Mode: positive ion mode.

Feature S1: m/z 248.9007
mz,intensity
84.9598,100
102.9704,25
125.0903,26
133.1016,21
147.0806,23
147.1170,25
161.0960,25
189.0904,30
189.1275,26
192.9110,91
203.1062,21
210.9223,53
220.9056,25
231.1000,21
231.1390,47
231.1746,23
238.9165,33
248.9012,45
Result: Neutral losses: CO to 220.9056. Formula: undetermined. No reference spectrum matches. Retention time: 13.2 min.

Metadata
Source given for the study: environmental samples
Acquired on: Q Exactive
Study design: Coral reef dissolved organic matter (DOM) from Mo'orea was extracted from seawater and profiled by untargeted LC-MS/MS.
Material: seawater DOM (PPL extract)
Method: Q Exactive LC-MS/MS, PPL extract
Setting: coral reef, Mo'orea
Project: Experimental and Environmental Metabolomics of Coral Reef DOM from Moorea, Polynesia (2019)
